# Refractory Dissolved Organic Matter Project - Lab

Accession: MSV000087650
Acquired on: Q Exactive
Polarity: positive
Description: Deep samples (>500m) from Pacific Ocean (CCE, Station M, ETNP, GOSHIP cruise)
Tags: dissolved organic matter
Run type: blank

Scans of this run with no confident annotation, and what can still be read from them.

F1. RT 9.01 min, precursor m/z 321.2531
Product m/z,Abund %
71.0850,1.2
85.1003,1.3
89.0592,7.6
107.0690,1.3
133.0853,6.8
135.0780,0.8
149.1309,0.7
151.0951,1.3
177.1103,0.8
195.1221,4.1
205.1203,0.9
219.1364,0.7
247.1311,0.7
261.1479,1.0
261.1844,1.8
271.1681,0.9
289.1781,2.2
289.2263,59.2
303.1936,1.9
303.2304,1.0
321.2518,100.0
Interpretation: Neutral losses: CH4O to 289.2263. Likely formula C19H32N2O2 ([M+H]+, ion C19H33N2O2+). This scan alone may not settle the call.

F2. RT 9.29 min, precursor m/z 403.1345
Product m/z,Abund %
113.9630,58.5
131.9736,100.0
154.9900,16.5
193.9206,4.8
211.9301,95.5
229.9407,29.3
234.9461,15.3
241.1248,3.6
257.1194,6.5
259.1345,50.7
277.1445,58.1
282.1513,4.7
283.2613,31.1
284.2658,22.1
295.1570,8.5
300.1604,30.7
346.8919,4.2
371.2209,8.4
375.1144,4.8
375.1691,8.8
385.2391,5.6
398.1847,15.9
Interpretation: Reads as iron adduct ion (FeC16H31N2O4S+).

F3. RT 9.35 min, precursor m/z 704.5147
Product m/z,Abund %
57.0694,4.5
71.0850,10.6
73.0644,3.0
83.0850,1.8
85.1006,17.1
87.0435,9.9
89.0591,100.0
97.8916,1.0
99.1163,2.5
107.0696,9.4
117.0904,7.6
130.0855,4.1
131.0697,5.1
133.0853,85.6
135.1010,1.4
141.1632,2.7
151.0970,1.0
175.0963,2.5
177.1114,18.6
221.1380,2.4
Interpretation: [M+NH4]+ of C34H70O13; a weak lead is CCCCCCCCCCOCCOCCOCCOCCOCCOCCOCCOCCOCCOCCOCCOCCO or something close to it. Likely class: Organooxygen compounds.
Candidates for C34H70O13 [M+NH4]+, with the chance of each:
  CCCCCCCCCCOCCOCCOCCOCCOCCOCCOCCOCCOCCOCCOCCOCCO, p=0.53
  something else, p=0.47

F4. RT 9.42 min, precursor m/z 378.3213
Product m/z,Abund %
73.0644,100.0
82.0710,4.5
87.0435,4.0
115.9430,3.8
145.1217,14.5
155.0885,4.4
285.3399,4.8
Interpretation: Small ions: 145.1217 C8H17O2+, 73.0644 C4H9O+. Ranked ion formulas (unconfirmed): C20H44NO5+ (65% of fragment height). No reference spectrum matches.

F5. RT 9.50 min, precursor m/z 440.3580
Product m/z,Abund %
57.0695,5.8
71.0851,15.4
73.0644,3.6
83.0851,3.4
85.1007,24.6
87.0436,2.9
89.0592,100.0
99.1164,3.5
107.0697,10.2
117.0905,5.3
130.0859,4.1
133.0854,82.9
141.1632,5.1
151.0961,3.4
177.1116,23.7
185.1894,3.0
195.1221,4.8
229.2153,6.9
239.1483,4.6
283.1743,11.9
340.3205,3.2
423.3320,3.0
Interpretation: [M+NH4]+ of C22H46O7; a weak lead is CCCCCCCCCCOCCOCCOCCOCCOCCOCCO or something close to it. Likely class: Organooxygen compounds.
Candidates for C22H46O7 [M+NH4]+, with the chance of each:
  CCCCCCCCCCOCCOCCOCCOCCOCCOCCO, p=0.63
  CC(C)CCCCCCCOCCOCCOCCOCCOCCOCCO, p=0.06
  something else, p=0.31

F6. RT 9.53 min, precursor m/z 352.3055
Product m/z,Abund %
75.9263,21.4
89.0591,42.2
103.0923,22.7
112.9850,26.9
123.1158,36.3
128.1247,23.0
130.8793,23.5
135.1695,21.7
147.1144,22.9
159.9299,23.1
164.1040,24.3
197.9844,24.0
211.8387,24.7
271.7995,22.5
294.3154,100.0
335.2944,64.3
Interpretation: Best ion formula, uncertain: C18H42NO5+. This ion alone may not settle the call.

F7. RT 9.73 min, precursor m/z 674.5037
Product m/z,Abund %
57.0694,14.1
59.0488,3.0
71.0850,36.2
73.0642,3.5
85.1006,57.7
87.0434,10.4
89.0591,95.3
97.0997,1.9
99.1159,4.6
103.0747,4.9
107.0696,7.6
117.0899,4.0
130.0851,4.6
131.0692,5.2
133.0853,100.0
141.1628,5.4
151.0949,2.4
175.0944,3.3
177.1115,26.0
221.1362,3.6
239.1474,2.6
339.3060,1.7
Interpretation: [M+NH4]+ of C33H68O12; a weak lead is CCCCCCCCCCCOCCOCCOCCOCCOCCOCCOCCOCCOCCOCCOCCO or something close to it. Likely class: Organooxygen compounds.
Candidates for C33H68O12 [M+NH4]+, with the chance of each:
  CCCCCCCCCCCOCCOCCOCCOCCOCCOCCOCCOCCOCCOCCOCCO, p=0.65
  something else, p=0.35

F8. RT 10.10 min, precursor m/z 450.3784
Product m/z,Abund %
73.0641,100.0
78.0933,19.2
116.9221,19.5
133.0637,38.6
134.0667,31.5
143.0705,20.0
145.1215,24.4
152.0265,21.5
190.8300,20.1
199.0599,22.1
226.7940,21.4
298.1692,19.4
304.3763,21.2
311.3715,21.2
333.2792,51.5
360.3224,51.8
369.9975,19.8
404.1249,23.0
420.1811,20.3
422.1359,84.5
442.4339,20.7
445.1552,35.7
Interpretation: Best ion formula, uncertain: C24H52NO6+. This ion alone may not settle the call.

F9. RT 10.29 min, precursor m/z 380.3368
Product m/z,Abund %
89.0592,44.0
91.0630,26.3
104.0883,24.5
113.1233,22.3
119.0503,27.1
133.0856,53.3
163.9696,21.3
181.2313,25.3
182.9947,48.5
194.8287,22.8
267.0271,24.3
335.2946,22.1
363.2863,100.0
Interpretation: Small ions: 133.0856 C6H13O3+, 89.0592 C4H9O2+. No confident formula. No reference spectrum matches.

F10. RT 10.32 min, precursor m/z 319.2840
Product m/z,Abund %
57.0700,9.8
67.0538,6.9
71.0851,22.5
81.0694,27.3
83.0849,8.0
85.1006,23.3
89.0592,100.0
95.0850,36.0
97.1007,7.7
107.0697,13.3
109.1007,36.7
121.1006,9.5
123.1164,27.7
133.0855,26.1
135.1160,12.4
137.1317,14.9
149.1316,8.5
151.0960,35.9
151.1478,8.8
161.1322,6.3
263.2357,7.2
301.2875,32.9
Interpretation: [M+H]+ of C18H38O4; a weak lead is Triethylene Glycol Monododecyl Ether, CCCCCCCCCCCCOCCOCCOCCO or something close to it.
Candidates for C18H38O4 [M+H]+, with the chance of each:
  Triethylene Glycol Monododecyl Ether, CCCCCCCCCCCCOCCOCCOCCO, p=0.21
  something else, p=0.79

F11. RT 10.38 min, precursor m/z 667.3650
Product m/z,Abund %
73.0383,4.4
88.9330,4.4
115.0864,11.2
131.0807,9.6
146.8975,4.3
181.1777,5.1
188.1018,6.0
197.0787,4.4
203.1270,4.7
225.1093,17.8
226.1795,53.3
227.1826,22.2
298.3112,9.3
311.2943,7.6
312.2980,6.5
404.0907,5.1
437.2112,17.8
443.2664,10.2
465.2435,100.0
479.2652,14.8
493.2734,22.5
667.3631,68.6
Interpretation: Composition C33H56NaO12+; not identified further. This scan alone may not settle the call.

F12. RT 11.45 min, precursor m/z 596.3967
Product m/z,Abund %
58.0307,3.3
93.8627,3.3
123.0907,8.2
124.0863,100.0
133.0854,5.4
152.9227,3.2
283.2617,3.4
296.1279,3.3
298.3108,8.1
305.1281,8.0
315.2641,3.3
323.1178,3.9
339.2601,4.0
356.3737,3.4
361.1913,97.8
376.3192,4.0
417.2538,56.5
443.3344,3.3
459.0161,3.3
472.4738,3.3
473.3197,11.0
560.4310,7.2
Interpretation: Small ions: 133.0854 C6H13O3+, 124.0863 C6H10N3+, 123.0907 C7H11N2+. No confident formula. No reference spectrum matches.

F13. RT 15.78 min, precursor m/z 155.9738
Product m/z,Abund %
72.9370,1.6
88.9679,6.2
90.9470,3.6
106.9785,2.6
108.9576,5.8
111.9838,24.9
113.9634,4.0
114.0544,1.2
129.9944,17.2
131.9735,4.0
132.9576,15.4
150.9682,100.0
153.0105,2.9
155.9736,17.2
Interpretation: Likely inorganic or metal-containing ion.
